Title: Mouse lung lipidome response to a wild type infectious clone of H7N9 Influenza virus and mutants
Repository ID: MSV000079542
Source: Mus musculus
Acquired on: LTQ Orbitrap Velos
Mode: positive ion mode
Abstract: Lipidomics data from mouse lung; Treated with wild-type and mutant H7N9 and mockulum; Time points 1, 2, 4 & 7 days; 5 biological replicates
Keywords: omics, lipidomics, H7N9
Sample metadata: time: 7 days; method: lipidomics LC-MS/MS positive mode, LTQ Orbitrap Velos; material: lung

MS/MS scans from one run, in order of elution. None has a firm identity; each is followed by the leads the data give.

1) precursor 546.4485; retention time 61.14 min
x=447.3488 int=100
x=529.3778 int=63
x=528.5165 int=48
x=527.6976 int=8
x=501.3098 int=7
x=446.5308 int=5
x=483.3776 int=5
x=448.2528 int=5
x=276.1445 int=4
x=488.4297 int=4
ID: Tentative composition C34H60NO4+.

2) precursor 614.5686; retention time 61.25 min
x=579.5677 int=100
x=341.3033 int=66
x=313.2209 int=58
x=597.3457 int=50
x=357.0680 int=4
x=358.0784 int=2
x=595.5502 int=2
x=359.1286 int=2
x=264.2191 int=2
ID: Tentative composition C37H76NO5+. Much of the strong signal is not assigned to this ion.

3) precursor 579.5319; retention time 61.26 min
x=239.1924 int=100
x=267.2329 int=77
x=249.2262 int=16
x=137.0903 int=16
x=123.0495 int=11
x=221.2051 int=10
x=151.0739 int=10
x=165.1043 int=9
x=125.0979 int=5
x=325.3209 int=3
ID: The ion is C37H71O4+. A better scan would help confirm this.

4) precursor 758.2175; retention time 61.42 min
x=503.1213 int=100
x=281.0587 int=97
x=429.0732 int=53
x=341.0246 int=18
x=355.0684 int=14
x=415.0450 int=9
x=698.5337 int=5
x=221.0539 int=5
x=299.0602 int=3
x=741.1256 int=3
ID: Likely siloxane background ion. A better scan would help confirm this. Estimated probability 0.93.

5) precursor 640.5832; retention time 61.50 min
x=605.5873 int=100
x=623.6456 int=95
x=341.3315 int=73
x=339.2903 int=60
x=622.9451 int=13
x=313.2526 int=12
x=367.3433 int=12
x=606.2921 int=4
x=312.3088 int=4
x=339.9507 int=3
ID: The ion is C39H78NO5+. Much of the strong signal is not assigned to this ion.

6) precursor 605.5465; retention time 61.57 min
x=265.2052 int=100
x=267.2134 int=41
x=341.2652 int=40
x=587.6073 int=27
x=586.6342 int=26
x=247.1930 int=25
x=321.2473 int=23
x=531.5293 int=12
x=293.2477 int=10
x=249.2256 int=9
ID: The ion is C39H73O4+. A better scan would help confirm this.

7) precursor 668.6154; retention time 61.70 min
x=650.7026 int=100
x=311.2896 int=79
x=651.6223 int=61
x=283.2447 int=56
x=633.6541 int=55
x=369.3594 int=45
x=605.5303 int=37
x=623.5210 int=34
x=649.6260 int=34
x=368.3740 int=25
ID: Tentative composition C41H82NO5+.

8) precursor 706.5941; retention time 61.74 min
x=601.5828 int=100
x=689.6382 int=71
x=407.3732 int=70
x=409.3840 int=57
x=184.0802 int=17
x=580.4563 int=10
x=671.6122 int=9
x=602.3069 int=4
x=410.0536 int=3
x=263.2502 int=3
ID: The ion is C43H80NO6+. A better scan would help confirm this.

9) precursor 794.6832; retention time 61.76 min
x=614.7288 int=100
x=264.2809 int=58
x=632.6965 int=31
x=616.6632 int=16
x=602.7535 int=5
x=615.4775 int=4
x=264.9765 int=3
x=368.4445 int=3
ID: The ion is C48H92NO7+. A better scan would help confirm this.

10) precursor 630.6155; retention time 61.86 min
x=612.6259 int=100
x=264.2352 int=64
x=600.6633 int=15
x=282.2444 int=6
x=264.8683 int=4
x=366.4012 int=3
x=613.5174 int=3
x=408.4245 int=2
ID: Tentative composition C42H80NO2+. A better scan would help confirm this. Much of the strong signal is not assigned to this ion.

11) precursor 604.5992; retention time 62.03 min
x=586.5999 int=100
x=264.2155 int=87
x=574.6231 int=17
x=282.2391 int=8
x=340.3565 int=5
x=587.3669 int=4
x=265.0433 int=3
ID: The ion is C40H78NO2+. A better scan would help confirm this. Much of the strong signal is not assigned to this ion.

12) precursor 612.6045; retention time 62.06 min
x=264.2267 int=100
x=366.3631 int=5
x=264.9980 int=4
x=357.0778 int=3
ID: Tentative composition C42H78NO+. Another ion of the same compound would help confirm this. Much of the strong signal is not assigned to this ion.

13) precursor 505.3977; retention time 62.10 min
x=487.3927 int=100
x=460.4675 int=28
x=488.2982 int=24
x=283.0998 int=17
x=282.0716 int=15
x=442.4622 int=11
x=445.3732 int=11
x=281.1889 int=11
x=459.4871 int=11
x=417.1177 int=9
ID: Tentative composition C30H53N2O4+.

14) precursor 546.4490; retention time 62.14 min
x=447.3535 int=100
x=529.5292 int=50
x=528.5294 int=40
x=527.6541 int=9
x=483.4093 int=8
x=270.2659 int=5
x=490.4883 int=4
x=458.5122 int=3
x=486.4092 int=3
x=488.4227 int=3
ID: Tentative composition C34H60NO4+.

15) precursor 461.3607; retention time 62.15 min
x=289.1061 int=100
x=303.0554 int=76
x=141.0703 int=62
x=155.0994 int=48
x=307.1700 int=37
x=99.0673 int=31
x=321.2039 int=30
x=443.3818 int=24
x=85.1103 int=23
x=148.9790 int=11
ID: The ion is C29H49O4+. A better scan would help confirm this. Much of the strong signal is not assigned to this ion.

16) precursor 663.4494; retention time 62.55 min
x=495.2637 int=100 label=C30H40O4P+ (C12H24 lost)
x=551.3260 int=64 label=C34H48O4P+ (C8H16 lost)
x=607.3889 int=18 label=C38H56O4P+ (C4H8 lost)
x=439.2015 int=14 label=C26H32O4P+
ID: [M+H]+ of C42H63O4P, probably Tris(2,4-di-tert-butylphenyl)phosphate, CC(C)(C)c1ccc(OP(=O)(Oc2ccc(C(C)(C)C)cc2C(C)(C)C)Oc2ccc(C(C)(C)C)cc2C(C)(C)C)c(C(C)(C)C)c1. Likely class: Organic phosphoric acids and derivatives. Estimated probability 0.80.
Ranked candidates for C42H63O4P [M+H]+: Tris(2,4-di-tert-butylphenyl)phosphate, CC(C)(C)c1ccc(OP(=O)(Oc2ccc(C(C)(C)C)cc2C(C)(C)C)Oc2ccc(C(C)(C)C)cc2C(C)(C)C)c(C(C)(C)C)c1: 80%; tris(3,5-ditert-butylphenyl) phosphate, CC(C)(C)c1cc(OP(=O)(Oc2cc(C(C)(C)C)cc(C(C)(C)C)c2)Oc2cc(C(C)(C)C)cc(C(C)(C)C)c2)cc(C(C)(C)C)c1: 4%; something else: 16%

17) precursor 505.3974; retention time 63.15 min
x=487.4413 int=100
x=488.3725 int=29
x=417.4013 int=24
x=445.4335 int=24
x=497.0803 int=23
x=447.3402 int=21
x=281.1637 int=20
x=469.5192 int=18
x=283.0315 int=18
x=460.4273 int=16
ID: Tentative composition C30H53N2O4+. Much of the strong signal is not assigned to this ion.

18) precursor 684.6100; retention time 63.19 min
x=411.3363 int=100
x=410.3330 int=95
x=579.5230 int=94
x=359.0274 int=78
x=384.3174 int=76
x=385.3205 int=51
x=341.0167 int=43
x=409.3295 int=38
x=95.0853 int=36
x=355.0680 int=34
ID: Tentative composition C41H82NO6+.

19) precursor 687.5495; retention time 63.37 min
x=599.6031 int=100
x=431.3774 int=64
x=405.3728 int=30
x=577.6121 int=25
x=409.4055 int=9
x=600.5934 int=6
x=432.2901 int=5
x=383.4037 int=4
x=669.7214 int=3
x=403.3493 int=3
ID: The ion is C41H76NaO6+. A better scan would help confirm this. Much of the strong signal is not assigned to this ion.

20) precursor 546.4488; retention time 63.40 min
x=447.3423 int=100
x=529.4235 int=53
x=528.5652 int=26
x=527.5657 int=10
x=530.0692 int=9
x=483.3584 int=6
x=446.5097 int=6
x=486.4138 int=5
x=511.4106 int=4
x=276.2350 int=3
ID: Tentative composition C34H60NO4+.

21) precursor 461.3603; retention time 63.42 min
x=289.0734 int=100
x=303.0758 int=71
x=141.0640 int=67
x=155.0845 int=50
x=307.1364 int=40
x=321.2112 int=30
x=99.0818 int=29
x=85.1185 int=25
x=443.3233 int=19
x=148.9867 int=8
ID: The ion is C29H49O4+. A better scan would help confirm this. Much of the strong signal is not assigned to this ion.

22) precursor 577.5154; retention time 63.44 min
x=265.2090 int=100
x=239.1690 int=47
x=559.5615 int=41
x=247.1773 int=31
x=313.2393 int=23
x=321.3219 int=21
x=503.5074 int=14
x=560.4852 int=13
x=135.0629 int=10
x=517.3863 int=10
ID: The ion is C37H69O4+. A better scan would help confirm this.

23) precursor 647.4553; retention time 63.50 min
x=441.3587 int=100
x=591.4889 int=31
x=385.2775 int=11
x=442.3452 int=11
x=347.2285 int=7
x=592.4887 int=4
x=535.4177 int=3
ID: The ion is C42H64O3P+. A better scan would help confirm this.

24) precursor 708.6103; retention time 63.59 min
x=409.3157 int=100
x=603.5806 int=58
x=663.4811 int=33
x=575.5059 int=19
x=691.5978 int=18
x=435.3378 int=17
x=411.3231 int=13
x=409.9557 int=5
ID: Tentative composition C43H82NO6+.

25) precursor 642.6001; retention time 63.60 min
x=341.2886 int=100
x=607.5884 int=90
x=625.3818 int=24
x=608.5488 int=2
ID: Tentative composition C39H80NO5+. Much of the strong signal is not assigned to this ion.

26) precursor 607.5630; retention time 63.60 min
x=607.5632 int=100 label=C39H75O4+ precursor
x=95.0853 int=42 label=C7H11+
x=109.1009 int=32 label=C8H13+
x=97.1009 int=23 label=C7H13+
x=123.1164 int=20 label=C9H15+
x=267.2671 int=17 label=C18H35O+
x=111.1165 int=13 label=C8H15+
x=137.1320 int=9 label=C10H17+
x=249.2568 int=5 label=C18H33+
x=151.1475 int=4 label=C11H19+
ID: The ion is C39H75O4+. Likely class: Glycerolipids. Estimated probability 1.00.

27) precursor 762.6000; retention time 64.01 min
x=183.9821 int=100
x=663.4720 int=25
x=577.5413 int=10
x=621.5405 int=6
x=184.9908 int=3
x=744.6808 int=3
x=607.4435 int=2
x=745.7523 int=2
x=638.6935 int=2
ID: Tentative composition C42H85NO8P+. A better scan would help confirm this. Much of the strong signal is not assigned to this ion.

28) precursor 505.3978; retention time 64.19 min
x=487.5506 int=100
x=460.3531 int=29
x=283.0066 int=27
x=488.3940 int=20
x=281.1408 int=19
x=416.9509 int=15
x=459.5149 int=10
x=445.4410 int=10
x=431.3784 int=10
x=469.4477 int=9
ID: Tentative composition C30H53N2O4+. A better scan would help confirm this. Much of the strong signal is not assigned to this ion.

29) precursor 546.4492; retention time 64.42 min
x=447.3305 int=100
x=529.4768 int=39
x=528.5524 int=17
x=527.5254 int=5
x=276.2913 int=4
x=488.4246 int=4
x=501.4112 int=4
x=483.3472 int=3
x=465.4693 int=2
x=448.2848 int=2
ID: Tentative composition C34H60NO4+. A better scan would help confirm this.

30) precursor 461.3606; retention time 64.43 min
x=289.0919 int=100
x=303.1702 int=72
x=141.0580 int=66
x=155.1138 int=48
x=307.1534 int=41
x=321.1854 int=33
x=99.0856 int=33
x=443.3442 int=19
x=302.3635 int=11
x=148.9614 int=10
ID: Tentative composition C29H49O4+. A better scan would help confirm this. Much of the strong signal is not assigned to this ion.

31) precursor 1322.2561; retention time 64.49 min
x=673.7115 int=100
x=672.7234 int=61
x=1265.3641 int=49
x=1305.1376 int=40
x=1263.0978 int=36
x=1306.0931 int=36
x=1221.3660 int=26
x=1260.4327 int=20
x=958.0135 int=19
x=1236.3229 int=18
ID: Tentative composition C84H166N2NaO6+. Another ion of the same compound would help confirm this. Much of the strong signal is not assigned to this ion.

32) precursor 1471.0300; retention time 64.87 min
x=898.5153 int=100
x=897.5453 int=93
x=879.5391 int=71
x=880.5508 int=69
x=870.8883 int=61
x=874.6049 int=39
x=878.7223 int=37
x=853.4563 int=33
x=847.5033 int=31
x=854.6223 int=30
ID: Tentative composition C81H150NO17P2+. Much of the strong signal is not assigned to this ion.

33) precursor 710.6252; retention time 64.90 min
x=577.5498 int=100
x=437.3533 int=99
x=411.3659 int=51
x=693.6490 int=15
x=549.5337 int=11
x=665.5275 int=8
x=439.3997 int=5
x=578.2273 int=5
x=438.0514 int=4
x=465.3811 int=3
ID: The ion is C43H84NO6+. A better scan would help confirm this.

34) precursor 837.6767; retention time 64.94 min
x=654.6126 int=100 label=C42H81NNaO2+ (C5H14NO4P lost)
x=778.6048 int=40 label=C44H86NNaO6P+ (C3H9N lost)
x=146.9812 int=15 label=C2H5NaO4P+
x=653.5975 int=4
x=655.6252 int=3
x=184.0724 int=3
x=837.6752 int=3 label=C47H95N2NaO6P+ precursor
x=632.6310 int=3
x=614.6196 int=2
ID: Probably SM 42:1;O2, C47H95N2O6P, as [M+Na]+. Estimated probability 0.87.
